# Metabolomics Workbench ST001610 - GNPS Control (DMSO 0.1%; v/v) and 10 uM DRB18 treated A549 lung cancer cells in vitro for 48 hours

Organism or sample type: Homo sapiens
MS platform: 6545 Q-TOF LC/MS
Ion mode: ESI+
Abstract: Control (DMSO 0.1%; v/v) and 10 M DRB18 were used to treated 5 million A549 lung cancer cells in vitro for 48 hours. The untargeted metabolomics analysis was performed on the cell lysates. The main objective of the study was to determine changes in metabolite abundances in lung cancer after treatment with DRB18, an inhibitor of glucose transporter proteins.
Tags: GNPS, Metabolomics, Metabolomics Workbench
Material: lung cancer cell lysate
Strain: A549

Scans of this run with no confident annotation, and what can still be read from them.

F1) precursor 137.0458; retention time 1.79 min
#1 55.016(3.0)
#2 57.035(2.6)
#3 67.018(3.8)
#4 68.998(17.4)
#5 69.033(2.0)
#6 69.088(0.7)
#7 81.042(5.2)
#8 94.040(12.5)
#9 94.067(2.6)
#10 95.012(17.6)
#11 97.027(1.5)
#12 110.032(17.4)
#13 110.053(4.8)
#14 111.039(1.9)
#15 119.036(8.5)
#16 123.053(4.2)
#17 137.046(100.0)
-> [M+H]+ of C5H4N4O; a weak lead is Allopurinol, Oc1ncnc2n[nH]cc12 or something close to it.

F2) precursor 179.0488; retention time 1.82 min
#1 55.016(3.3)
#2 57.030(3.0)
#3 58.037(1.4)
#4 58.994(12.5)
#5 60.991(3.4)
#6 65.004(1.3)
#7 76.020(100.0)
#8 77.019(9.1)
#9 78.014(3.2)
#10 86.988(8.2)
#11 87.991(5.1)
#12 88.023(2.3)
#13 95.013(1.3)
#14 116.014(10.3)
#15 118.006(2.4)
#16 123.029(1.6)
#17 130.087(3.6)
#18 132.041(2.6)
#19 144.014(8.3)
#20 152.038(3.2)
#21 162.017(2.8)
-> [M+H]+ of C5H10N2O3S: Cys-gly, NC(CS)C(=O)NCC(=O)O, or an isomer much like it. Class: Carboxylic acids and derivatives. This scan alone may not settle the call. Confidence 0.93.
Peak assignments: 58.994 = C2H3S+; 76.020 = C2H6NS+
Possible structures for C5H10N2O3S [M+H]+ (probability): Cys-gly, NC(CS)C(=O)NCC(=O)O (0.93); other (0.07)

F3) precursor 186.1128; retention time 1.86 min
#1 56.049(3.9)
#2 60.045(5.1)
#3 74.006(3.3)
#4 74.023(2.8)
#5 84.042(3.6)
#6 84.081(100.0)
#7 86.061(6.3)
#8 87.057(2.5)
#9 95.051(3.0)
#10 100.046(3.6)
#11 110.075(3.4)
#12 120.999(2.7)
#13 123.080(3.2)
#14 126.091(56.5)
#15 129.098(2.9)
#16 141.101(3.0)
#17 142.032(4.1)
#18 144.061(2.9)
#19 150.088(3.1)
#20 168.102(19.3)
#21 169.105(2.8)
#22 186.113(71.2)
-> C9H16NO3+; most likely C9H15NO3 as [M+H]+. No structure assigned. Confidence 0.80.
Peak assignments: 60.045 = C2H6NO+; 84.081 = C5H10N+; 86.061 = C4H8NO+; 126.091 = C7H12NO+ (C2H4O2 lost); 168.102 = C9H14NO2+ (H2O lost); 186.113 = precursor

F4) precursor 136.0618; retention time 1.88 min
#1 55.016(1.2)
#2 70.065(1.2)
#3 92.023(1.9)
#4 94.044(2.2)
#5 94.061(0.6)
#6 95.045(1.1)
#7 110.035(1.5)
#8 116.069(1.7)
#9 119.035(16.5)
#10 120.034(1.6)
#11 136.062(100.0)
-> Composition C5H6N5+; not identified further. Class: Imidazopyrimidines. This scan alone may not settle the call. Confidence 0.98.
Peak assignments: 119.035 = C5H3N4+ (NH3 lost); 136.062 = precursor

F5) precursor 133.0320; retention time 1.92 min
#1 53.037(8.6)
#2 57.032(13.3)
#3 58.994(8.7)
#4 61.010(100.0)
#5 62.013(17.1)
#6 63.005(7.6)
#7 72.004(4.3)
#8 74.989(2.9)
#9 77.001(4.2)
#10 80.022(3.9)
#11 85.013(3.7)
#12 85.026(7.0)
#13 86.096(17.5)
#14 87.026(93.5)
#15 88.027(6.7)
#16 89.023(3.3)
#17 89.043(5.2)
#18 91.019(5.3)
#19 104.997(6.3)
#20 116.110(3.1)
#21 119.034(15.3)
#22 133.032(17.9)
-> Neutral losses: CH2O2 to 87.026. Low-mass fragments fit 57.032 C3H5O+.

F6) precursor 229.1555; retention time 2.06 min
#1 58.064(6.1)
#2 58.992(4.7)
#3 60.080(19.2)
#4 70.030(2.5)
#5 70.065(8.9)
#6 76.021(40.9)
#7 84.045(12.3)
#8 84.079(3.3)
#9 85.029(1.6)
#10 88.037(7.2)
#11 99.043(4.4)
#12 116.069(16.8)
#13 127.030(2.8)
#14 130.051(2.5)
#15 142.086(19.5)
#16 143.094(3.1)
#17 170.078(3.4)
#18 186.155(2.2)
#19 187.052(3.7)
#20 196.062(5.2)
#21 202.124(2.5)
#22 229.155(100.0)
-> Tentative composition C11H21N2O3+. This scan alone may not settle the call.

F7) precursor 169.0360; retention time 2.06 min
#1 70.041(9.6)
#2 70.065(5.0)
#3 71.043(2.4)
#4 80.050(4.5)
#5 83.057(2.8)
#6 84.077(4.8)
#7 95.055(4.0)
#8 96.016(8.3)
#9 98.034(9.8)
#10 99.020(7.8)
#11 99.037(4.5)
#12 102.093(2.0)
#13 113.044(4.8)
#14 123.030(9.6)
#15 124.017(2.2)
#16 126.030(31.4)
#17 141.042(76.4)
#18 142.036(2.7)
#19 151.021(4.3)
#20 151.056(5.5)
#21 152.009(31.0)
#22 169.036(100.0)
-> Composition C5H5N4O3+; not identified further. Class: Imidazopyrimidines. This scan alone may not settle the call. Confidence 0.98.
Peak assignments: 98.034 = C3H4N3O+ (C2HNO2 lost); 99.020 = C3H3N2O2+ (C2H2N2O lost); 123.030 = C4H3N4O+ (CH2O2 lost); 126.030 = C4H4N3O2+ (HNCO lost); 169.036 = precursor

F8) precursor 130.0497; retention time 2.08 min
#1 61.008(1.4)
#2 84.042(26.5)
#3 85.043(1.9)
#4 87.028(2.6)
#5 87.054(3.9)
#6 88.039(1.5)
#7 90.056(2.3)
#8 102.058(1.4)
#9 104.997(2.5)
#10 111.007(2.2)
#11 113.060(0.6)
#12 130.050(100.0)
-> Composition C5H8NO3+; not identified further. Possibly formed in the source.

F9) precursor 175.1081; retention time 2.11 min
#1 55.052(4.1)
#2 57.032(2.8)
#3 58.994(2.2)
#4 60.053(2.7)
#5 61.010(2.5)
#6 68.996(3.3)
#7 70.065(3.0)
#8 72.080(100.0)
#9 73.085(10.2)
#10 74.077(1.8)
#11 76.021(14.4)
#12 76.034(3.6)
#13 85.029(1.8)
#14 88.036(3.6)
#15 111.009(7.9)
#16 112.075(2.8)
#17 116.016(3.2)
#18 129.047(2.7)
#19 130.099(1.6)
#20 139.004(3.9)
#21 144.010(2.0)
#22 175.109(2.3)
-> C7H15N2O3+; most likely C7H14N2O3 as [M+H]+. No structure assigned. Class: Carboxylic acids and derivatives. This scan alone may not settle the call. Confidence 0.89.
Peak assignments: 72.080 = C4H10N+; 175.109 = precursor
Possible structures for C7H14N2O3 [M+H]+ (probability): Gly-Val, CC(C)C(NC(=O)CN)C(=O)O (0.07); val-gly, CC(C)C(N)C(=O)NCC(=O)O (0.05); other (0.88)

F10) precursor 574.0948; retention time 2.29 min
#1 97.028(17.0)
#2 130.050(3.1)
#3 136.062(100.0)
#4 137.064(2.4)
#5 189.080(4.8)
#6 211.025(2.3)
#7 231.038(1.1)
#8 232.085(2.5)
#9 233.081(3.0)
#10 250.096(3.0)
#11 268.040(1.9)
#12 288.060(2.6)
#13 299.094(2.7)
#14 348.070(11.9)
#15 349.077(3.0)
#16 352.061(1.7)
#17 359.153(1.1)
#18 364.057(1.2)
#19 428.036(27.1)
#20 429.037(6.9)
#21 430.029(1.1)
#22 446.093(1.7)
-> C16H26N5O14P2+; most likely C16H25N5O14P2 as [M+H]+. No structure assigned. Class: Purine nucleotides. Confidence 0.97.
Peak assignments: 97.028 = C5H5O2+; 136.062 = C5H6N5+; 189.080 = C5H19O3P2+; 428.036 = C10H16N5O10P2+
Possible structures for C16H25N5O14P2 [M+H]+ (probability): CC1OC(OP(=O)(O)OP(=O)(O)OCC2OC(n3cnc4c(N)ncnc43)C(O)C2O)C(O)C(O)C1O (0.17); CC(OP(=O)(OCC1OC(n2cnc3c(N)ncnc32)C(O)C1O)OP(=O)(O)O)C(O)C(O)C(O)C=O (0.04); other (0.79)

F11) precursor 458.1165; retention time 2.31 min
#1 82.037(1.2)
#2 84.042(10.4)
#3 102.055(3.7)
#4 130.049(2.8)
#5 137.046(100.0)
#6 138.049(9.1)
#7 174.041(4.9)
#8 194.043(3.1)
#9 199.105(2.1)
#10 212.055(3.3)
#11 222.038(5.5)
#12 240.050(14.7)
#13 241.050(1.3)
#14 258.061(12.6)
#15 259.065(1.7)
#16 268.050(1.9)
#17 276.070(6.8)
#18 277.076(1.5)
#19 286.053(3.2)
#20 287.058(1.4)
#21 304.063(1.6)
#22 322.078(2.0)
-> C16H20N5O11+; most likely C16H19N5O11 as [M+H]+. No structure assigned. Confidence 0.77.
Peak assignments: 137.046 = C5H5N4O+; 174.041 = C7H4N5O+

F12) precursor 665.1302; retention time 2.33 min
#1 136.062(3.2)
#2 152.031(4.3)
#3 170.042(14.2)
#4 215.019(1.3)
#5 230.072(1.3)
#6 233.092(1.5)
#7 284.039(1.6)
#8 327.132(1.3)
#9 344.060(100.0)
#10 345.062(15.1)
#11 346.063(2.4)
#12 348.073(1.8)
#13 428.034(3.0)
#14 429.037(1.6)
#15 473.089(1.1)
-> Tentative composition C22H30N2NaO20+. Confidence 0.73.
Peak assignments: 152.031 = C5H7NNaO3+; 170.042 = C5H9NNaO4+

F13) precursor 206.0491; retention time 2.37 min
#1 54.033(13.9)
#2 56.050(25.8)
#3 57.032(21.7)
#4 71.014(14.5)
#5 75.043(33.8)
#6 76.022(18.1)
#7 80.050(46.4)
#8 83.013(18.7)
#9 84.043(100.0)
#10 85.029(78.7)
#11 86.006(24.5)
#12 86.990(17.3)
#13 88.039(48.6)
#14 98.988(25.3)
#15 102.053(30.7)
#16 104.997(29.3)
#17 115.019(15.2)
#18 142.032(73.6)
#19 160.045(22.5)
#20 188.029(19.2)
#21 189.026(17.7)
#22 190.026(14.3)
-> C7H12NO4S+; most likely C7H11NO4S as [M+H]+. No structure assigned. Confidence 0.91.
Peak assignments: 54.033 = C3H4N+; 56.050 = C3H6N+; 71.014 = C3H3O2+; 75.043 = C3H7O2+; 76.022 = C2H6NS+; 80.050 = C5H6N+; 83.013 = C4H3O2+; 85.029 = C4H5O2+; 86.006 = C3H4NS+; 86.990 = C3H3OS+; 88.039 = C3H6NO2+; 142.032 = C6H8NOS+ (CH2O2 + H2O lost)
Possible structures for C7H11NO4S [M+H]+ (probability): O=C(O)CCC1NC(C(=O)O)CS1 (in silico) (0.14); CC(C(=O)O)C1NC(C(=O)O)CS1 (in silico) (0.05); other (0.81)

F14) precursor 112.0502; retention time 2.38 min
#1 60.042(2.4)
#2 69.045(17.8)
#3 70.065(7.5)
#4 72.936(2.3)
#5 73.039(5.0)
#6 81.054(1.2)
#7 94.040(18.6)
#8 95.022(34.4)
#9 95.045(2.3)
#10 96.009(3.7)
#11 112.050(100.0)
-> Composition C4H6N3O+; not identified further. This scan alone may not settle the call.

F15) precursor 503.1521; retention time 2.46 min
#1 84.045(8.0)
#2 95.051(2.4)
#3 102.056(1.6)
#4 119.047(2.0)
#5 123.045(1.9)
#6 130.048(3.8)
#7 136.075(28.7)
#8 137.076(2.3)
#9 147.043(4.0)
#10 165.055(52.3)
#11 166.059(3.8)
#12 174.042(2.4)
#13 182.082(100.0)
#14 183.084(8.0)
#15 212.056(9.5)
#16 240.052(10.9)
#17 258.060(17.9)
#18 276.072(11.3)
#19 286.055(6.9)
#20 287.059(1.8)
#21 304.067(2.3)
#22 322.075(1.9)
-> Tentative composition C20H27N2O13+. Confidence 0.58.
Peak assignments: 84.045 = C4H6NO+; 136.075 = C8H10NO+; 147.043 = C9H7O2+; 165.055 = C9H9O3+; 182.082 = C9H12NO3+; 212.056 = C9H10NO5+; 240.052 = C13H8N2O3+•; 258.060 = C10H12NO7+; 276.072 = C10H14NO8+; 286.055 = C11H12NO8+
Possible structures for C20H26N2O13 [M+H]+ (probability): O=C(O)CCC(NC(=O)C(O)C(O)C(O)C(O)C(=O)O)C(=O)NC(Cc1ccc(O)cc1)C(=O)O (in silico) (0.13); other (0.87)

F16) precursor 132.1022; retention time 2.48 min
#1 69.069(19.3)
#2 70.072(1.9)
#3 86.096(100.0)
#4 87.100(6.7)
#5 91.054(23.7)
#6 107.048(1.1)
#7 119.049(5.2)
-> [M+H]+ of C6H13NO2; a weak lead is Leucine, CC(C)CC(N)C(=O)O or something close to it. Class: Carboxylic acids and derivatives. Confidence 0.59.
Peak assignments: 69.069 = C5H9+ (CH5NO2 lost); 86.096 = C5H12N+ (CH2O2 lost)
Possible structures for C6H13NO2 [M+H]+ (probability): Leucine, CC(C)CC(N)C(=O)O (0.59); Isoleucine, CCC(C)C(N)C(=O)O (0.05); other (0.36)

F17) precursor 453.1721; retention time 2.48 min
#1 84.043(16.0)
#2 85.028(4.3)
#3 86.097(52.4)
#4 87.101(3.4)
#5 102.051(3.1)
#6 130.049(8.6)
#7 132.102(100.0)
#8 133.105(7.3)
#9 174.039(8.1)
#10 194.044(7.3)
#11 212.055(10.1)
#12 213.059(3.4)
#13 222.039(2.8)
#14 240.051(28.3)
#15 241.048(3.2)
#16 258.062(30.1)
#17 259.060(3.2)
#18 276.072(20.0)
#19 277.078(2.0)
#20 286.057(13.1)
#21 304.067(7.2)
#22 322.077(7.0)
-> Tentative composition C17H29N2O12+. Class: Carboxylic acids and derivatives. Confidence 0.70.
Peak assignments: 84.043 = C4H6NO+; 85.028 = C4H5O2+; 86.097 = C5H12N+; 130.049 = C5H8NO3+; 132.102 = C6H14NO2+; 174.039 = C6H8NO5+; 194.044 = C9H8NO4+; 212.055 = C9H10NO5+; 240.051 = C10H10NO6+; 258.062 = C10H12NO7+; 276.072 = C10H14NO8+; 304.067 = C11H14NO9+; 322.077 = C11H16NO10+

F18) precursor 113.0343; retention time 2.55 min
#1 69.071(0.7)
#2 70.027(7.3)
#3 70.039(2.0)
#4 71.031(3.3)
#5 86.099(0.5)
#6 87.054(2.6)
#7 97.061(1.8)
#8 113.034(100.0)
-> Tentative composition C4H5N2O2+. This scan alone may not settle the call.

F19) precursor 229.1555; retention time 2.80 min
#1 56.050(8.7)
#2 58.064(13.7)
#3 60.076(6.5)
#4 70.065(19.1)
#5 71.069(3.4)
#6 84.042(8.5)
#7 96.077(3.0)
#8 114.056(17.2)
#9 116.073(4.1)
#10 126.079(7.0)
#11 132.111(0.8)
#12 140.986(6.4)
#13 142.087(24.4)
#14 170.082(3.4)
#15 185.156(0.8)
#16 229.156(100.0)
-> C11H21N2O3+; most likely C11H20N2O3 as [M+H]+. No structure assigned. Confidence 0.79.
Peak assignments: 56.050 = C3H6N+; 58.064 = C3H8N+; 70.065 = C4H8N+; 114.056 = C5H8NO2+; 142.087 = C7H12NO2+ (C4H9NO lost); 229.156 = precursor

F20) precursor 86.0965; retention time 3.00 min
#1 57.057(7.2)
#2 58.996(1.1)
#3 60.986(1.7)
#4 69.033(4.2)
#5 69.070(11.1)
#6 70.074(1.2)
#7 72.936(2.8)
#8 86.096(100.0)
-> C5H12N+; most likely C5H11N as [M+H]+. No structure assigned. This scan alone may not settle the call. Confidence 0.76.
Peak assignments: 69.070 = C5H9+ (NH3 lost); 86.096 = precursor

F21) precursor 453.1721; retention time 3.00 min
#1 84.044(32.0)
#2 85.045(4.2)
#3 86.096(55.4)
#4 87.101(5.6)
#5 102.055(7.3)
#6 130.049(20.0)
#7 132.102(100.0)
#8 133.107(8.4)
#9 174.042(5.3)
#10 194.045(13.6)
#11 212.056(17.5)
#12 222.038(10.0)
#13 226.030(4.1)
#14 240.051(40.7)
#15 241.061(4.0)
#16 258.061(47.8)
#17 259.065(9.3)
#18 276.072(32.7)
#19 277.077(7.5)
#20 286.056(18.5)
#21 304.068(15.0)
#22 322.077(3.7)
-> Tentative composition C17H29N2O12+. Class: Carboxylic acids and derivatives. Confidence 0.70.
Peak assignments: 84.044 = C4H6NO+; 86.096 = C5H12N+; 102.055 = C4H8NO2+; 130.049 = C5H8NO3+; 132.102 = C6H14NO2+; 194.045 = C9H8NO4+; 212.056 = C9H10NO5+; 222.038 = C10H8NO5+; 240.051 = C10H10NO6+; 258.061 = C10H12NO7+; 276.072 = C10H14NO8+; 304.068 = C11H14NO9+

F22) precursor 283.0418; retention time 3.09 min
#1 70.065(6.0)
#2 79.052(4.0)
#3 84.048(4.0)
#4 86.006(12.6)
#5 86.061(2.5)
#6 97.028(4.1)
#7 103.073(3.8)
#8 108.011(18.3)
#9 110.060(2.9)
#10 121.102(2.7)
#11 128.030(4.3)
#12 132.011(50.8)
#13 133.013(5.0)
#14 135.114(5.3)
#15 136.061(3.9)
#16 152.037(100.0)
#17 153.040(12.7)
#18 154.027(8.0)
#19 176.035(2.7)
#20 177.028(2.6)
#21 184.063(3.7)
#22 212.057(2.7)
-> Low-mass fragments fit 70.065 C4H8N+. Formula candidates: C8H15N2O5S2+, score 0.09.
